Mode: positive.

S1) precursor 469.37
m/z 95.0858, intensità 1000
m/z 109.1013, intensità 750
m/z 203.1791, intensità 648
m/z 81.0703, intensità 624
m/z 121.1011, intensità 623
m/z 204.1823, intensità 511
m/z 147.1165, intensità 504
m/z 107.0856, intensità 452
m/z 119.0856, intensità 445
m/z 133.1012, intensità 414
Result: Fragments with one fitting formula: 147.1165 C11H15+, 133.1012 C10H13+, 119.0856 C9H11+, 109.1013 C8H13+, 107.0856 C8H11+, 95.0858 C7H11+, 81.0703 C6H9+. No formula scored well. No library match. Eluted at 8.4 min.

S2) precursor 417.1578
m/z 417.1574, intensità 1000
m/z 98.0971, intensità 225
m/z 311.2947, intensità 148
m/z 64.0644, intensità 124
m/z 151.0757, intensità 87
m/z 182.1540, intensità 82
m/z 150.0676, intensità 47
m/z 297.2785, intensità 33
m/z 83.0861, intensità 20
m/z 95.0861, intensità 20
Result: Fragments with one fitting formula: 151.0757 C9H11O2+, 98.0971 C6H12N+, 95.0861 C7H11+, 83.0861 C6H11+. No formula scored well. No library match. Eluted at 8.4 min.

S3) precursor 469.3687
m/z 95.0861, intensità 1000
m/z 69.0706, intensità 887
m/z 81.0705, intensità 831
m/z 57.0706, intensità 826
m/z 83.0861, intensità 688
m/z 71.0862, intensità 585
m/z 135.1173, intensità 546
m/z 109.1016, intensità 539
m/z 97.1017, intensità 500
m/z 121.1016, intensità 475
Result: Fragments with one fitting formula: 109.1016 C8H13+, 97.1017 C7H13+, 95.0861 C7H11+, 83.0861 C6H11+, 81.0705 C6H9+. No formula scored well. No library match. Eluted at 8.5 min.

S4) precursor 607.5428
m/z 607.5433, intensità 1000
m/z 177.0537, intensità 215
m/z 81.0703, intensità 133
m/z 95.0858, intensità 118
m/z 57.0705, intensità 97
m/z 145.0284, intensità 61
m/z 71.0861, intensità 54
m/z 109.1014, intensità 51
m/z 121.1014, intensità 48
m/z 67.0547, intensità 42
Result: Fragments with one fitting formula: 109.1014 C8H13+, 95.0858 C7H11+, 81.0703 C6H9+, 71.0861 C5H11+, 67.0547 C5H7+, 57.0705 C4H9+. No formula scored well. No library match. Eluted at 8.3 min.

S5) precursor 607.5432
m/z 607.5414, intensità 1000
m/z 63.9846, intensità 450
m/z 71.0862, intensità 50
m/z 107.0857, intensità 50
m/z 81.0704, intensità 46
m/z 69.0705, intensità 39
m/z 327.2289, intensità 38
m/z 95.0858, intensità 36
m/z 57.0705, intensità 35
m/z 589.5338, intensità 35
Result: Fragments with one fitting formula: 107.0857 C8H11+, 95.0858 C7H11+, 81.0704 C6H9+, 69.0705 C5H9+, 57.0705 C4H9+. No formula scored well. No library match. Eluted at 8.4 min.

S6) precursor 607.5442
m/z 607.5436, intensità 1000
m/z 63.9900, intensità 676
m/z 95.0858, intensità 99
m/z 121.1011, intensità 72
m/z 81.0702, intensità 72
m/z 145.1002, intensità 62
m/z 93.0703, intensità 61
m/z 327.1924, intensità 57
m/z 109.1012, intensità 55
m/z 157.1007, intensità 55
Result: Fragments with one fitting formula: 109.1012 C8H13+, 95.0858 C7H11+, 93.0703 C7H9+, 81.0702 C6H9+. No formula scored well. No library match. Eluted at 8.5 min.

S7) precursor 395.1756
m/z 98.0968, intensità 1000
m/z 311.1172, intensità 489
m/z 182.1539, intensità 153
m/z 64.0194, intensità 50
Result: Fragments with one fitting formula: 98.0968 C6H12N+. No formula scored well. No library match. Eluted at 8.4 min.

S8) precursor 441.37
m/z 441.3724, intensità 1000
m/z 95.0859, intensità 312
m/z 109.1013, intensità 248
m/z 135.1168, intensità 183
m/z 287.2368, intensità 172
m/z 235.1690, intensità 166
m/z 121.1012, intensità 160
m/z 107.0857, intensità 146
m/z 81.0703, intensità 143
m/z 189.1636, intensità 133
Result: Fragments with one fitting formula: 109.1013 C8H13+, 107.0857 C8H11+, 95.0859 C7H11+, 81.0703 C6H9+. No formula scored well. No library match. Eluted at 8.2 min.

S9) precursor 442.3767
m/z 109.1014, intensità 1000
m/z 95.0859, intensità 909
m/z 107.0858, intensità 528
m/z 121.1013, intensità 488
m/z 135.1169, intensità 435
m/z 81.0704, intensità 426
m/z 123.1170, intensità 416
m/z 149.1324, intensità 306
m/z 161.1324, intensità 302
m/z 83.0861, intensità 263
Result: C30H49O2+; most likely C30H48O2 as [M+H]+. No structure assigned. The selected precursor is its M+1 isotope peak. (p = 0.89). Eluted at 8.4 min.

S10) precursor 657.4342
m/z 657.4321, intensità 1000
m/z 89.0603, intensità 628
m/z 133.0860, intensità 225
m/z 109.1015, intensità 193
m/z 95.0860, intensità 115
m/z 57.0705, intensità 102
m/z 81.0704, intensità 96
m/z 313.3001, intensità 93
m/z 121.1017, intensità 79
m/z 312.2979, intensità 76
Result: Fragments with one fitting formula: 133.0860 C6H13O3+, 109.1015 C8H13+, 95.0860 C7H11+, 89.0603 C4H9O2+, 81.0704 C6H9+, 57.0705 C4H9+. No formula scored well. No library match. Eluted at 8.5 min.

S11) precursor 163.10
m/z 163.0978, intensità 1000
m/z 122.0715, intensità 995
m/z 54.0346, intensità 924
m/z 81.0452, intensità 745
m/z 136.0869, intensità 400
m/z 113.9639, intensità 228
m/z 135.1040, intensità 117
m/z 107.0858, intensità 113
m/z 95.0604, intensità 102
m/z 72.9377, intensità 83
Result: Fragments with one fitting formula: 122.0715 C6H8N3+, 107.0858 C8H11+, 81.0452 C4H5N2+. No formula scored well. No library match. Eluted at 8.4 min.

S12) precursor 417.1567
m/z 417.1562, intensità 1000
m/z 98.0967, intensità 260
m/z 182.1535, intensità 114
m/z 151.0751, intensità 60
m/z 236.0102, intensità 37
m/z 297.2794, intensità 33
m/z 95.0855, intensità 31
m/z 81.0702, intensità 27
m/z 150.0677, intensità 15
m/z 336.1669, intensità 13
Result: Fragments with one fitting formula: 98.0967 C6H12N+, 95.0855 C7H11+, 81.0702 C6H9+. No formula scored well. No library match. Eluted at 8.3 min.

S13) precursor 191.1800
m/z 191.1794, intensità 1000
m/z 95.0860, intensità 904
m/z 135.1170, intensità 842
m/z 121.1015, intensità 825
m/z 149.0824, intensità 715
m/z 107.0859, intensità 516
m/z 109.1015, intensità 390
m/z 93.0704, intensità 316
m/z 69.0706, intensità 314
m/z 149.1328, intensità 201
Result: Fragments with one fitting formula: 149.1328 C11H17+, 109.1015 C8H13+, 107.0859 C8H11+, 95.0860 C7H11+, 93.0704 C7H9+. No formula scored well. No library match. Eluted at 8.5 min.

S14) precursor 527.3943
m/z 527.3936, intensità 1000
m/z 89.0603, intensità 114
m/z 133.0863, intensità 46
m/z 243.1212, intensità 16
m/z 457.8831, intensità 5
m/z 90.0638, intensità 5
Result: Fragments with one fitting formula: 133.0863 C6H13O3+, 89.0603 C4H9O2+. No formula scored well. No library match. Eluted at 8.5 min.

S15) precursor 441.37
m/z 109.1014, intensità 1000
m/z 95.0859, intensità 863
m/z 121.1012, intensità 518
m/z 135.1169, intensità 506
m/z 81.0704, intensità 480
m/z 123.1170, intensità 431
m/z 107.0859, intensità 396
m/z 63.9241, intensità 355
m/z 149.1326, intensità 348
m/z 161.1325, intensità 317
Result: Fragments with one fitting formula: 161.1325 C12H17+, 149.1326 C11H17+, 123.1170 C9H15+, 109.1014 C8H13+, 107.0859 C8H11+, 95.0859 C7H11+, 81.0704 C6H9+. No formula scored well. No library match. Eluted at 8.4 min.

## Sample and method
Source: Euphorbiaceae
Instrument: Q-Exactive Plus
Preparation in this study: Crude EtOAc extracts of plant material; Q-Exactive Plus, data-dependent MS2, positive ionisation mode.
Material: plant crude extract
Setting: New Caledonia
Method: Q-Exactive Plus, ddMS2, positive mode
Extract: ethyl acetate
Study: New Caledonian Euphorbiaceae part1
Repository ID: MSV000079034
